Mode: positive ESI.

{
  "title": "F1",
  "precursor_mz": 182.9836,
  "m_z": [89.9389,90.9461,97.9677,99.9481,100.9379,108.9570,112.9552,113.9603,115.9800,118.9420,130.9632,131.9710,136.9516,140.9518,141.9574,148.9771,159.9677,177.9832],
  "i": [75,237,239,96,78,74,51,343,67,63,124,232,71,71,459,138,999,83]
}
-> Reads as inorganic or metal-containing ion. Estimated probability 0.80. Retention time: 10.1 min.

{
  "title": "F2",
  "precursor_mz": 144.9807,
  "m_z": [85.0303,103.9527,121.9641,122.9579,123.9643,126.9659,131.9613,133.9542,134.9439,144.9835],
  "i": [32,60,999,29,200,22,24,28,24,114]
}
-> Reads as inorganic or metal-containing ion. Estimated probability 0.80. Retention time: 9.4 min.

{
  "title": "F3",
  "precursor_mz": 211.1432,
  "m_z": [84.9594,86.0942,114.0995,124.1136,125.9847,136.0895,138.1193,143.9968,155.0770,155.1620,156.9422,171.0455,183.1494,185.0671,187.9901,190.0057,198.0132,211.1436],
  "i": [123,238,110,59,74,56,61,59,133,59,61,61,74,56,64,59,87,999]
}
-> The ion is C11H19N2O2+. A better scan would help confirm this. Retention time: 10.3 min.

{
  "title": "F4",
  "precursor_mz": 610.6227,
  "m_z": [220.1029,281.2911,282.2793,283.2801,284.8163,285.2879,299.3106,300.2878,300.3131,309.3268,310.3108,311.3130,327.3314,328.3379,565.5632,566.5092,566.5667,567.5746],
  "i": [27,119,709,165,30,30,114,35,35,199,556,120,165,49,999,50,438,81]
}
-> Best ion formula, uncertain: C38H80N3O2+. This ion alone may not settle the call. Estimated probability 0.90. Retention time: 9.5 min.
Peak assignments: 565.5632 C36H73N2O2+ (loss of C2H7N); 310.3108 C20H40NO+; 309.3268 C20H41N2+; 282.2793 C18H36NO+

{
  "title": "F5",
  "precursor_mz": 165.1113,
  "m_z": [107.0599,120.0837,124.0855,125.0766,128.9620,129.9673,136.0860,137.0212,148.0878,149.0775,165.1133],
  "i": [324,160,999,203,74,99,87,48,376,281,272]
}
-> Best ion formula, uncertain: C6H14N4Na+. This spectrum alone may not be enough to confirm it. Retention time: 10.0 min.

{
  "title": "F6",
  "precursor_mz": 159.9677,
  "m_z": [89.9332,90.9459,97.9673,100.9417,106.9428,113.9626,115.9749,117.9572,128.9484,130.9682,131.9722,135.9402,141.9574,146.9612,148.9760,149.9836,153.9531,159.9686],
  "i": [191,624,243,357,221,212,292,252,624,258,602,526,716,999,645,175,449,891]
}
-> Reads as inorganic or metal-containing ion. Estimated probability 0.80. Retention time: 10.2 min.

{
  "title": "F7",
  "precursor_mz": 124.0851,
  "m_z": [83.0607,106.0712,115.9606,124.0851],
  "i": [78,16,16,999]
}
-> Best ion formula, uncertain: C4H11N3Na+. A better scan would help confirm this. Estimated probability 0.74. Retention time: 8.2 min.
Peak assignments: 124.0851 C4H11N3Na+ (precursor); 83.0607 C4H7N2+ (loss of H4NNa)

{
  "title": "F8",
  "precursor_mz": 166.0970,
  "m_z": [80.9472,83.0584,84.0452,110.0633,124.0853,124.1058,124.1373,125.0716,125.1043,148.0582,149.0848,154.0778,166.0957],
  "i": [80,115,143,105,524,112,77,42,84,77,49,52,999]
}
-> The ion is C8H12N3O+. A better scan would help confirm this. Retention time: 9.4 min.

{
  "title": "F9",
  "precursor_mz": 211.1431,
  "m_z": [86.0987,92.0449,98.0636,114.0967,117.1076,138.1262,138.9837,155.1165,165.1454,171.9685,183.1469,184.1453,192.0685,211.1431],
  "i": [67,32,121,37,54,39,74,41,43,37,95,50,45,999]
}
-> The ion is C11H19N2O2+. A better scan would help confirm this. Retention time: 8.8 min.

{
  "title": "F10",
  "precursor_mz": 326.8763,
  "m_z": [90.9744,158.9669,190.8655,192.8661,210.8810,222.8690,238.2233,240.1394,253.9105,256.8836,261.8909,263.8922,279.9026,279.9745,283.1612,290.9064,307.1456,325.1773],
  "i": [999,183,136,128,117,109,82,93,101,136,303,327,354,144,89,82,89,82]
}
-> Reads as inorganic or metal-containing ion. A better scan would help confirm this. Estimated probability 0.73. Retention time: 9.7 min.

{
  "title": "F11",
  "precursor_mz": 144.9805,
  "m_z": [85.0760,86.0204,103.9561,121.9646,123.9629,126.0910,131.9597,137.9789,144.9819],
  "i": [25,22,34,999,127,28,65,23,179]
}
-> Reads as inorganic or metal-containing ion. Estimated probability 0.80. Retention time: 10.0 min.

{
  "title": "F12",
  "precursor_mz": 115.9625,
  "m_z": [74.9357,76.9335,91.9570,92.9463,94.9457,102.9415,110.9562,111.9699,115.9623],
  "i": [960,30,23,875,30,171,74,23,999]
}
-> Reads as inorganic or metal-containing ion. A better scan would help confirm this. Estimated probability 0.76. Retention time: 10.0 min.

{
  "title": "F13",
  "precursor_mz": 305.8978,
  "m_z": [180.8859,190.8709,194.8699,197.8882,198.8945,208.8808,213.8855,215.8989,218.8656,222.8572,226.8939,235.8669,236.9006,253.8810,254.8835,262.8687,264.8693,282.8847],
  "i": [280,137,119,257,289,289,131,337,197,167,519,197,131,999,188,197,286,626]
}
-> Reads as inorganic or metal-containing ion. Estimated probability 0.80. Retention time: 10.2 min.

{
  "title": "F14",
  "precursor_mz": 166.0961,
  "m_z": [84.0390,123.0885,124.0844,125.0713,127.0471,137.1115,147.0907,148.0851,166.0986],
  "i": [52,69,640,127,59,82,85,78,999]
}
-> Best ion formula, uncertain: C8H12N3O+. A better scan would help confirm this. Retention time: 8.9 min.

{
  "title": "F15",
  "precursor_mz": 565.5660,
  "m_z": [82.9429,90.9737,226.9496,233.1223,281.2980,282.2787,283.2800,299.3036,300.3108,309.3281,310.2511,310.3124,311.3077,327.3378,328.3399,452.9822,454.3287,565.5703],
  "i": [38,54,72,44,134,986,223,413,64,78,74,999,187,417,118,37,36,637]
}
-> Likely N-[2-(hexadecanoylamino)ethyl]octadecanamide, CCCCCCCCCCCCCCCCCC(=O)NCCNC(=O)CCCCCCCCCCCCCCC or a close isomer (C36H72N2O2, [M+H]+). Estimated probability 0.71. Retention time: 9.6 min.
Peak assignments: 565.5703 C36H73N2O2+ (precursor); 327.3378 C20H43N2O+; 311.3077 C19H39N2O+; 310.3124 C20H40NO+; 309.3281 C20H41N2+; 299.3036 C18H39N2O+; 282.2787 C18H36NO+
Possible structures for C36H72N2O2 [M+H]+ (probability): N-[2-(hexadecanoylamino)ethyl]octadecanamide, CCCCCCCCCCCCCCCCCC(=O)NCCNC(=O)CCCCCCCCCCCCCCC, p=0.71; not listed, p=0.29

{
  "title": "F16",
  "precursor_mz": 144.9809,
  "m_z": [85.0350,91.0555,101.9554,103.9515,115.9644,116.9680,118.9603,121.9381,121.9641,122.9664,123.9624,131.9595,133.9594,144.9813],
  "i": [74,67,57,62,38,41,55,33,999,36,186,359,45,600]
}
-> Reads as inorganic or metal-containing ion. Estimated probability 0.80. Retention time: 8.9 min.

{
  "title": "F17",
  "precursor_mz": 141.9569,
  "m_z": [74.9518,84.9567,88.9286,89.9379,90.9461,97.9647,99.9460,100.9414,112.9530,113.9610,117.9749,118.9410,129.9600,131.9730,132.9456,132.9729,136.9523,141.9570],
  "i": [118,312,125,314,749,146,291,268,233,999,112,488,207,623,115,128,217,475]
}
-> Reads as inorganic or metal-containing ion. Estimated probability 0.80. Retention time: 10.1 min.

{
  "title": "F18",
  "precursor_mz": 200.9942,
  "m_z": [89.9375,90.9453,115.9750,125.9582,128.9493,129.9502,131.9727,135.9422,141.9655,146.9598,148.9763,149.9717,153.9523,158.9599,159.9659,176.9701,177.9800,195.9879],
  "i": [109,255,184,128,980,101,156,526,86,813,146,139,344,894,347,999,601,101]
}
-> Reads as inorganic or metal-containing ion. Estimated probability 0.80. Retention time: 10.3 min.

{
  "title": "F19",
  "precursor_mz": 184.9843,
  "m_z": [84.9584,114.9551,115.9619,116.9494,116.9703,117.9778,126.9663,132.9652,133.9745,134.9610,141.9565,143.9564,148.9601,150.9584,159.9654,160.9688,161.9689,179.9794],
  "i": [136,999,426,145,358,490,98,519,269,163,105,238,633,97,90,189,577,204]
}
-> Reads as inorganic or metal-containing ion. Estimated probability 0.80. Retention time: 10.1 min.

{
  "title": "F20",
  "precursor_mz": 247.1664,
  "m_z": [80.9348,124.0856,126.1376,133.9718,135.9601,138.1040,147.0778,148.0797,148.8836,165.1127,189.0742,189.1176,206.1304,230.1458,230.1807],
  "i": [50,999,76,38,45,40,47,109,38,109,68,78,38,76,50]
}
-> Best ion formula, uncertain: C12H19N6+. A better scan would help confirm this. Estimated probability 0.90. Retention time: 9.9 min.
Peak assignments: 165.1127 C8H13N4+ (loss of C4H6N2); 124.0856 C6H10N3+ (loss of C6H9N3)

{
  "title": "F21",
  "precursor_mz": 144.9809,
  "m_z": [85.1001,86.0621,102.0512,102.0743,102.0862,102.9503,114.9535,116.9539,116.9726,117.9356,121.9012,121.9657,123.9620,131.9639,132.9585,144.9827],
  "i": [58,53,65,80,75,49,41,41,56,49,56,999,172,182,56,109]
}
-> Reads as inorganic or metal-containing ion. Estimated probability 0.80. Retention time: 8.4 min.

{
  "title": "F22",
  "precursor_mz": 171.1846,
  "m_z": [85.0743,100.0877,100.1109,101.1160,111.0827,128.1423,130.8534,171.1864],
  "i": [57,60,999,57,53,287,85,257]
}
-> C10H23N2+; most likely C10H22N2 as [M+H]+. No structure assigned. Estimated probability 0.84. Retention time: 10.0 min.
Peak assignments: 171.1864 C10H23N2+ (precursor); 128.1423 C8H18N+ (loss of C2H5N); 100.1109 C6H14N+ (loss of C4H9N); 85.0743 C4H9N2+ (loss of C6H14)

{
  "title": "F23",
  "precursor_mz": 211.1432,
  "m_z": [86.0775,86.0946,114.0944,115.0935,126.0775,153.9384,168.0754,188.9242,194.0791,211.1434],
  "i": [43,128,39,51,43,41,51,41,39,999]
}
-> The ion is C11H19N2O2+. A better scan would help confirm this. Retention time: 8.2 min.

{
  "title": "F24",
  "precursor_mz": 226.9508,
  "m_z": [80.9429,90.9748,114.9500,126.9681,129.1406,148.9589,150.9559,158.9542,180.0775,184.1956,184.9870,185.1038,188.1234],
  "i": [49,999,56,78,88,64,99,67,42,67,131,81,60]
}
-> Probably not a sample metabolite as such: salt cluster ion, C3H3O6Na4+. A better scan would help confirm this. Estimated probability 0.95. Retention time: 9.9 min.

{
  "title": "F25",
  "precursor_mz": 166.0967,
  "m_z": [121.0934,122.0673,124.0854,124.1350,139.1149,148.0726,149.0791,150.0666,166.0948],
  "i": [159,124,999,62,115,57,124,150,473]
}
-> C8H12N3O+; most likely C8H11N3O as [M+H]+. No structure assigned. A better scan would help confirm this. Estimated probability 0.91. Retention time: 9.9 min.
Peak assignments: 150.0666 C7H8N3O+ (loss of CH4); 124.0854 C6H10N3+ (loss of C2H2O)
Possible structures for C8H11N3O [M+H]+ (probability): N-(2,5-dimethylpyrimidin-4-yl)acetamide, CC(=O)Nc1nc(C)ncc1C (in silico), p=0.07; N-(2,6-dimethylpyrimidin-4-yl)acetamide, CC(=O)Nc1cc(C)nc(C)n1 (in silico), p=0.06; N-(4,6-dimethylpyrimidin-2-yl)acetamide, CC(=O)Nc1nc(C)cc(C)n1, p=0.05; not listed, p=0.82

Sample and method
MS platform: maXis 4G
Run type: blank
Study: AMG Bloom Attack
Repository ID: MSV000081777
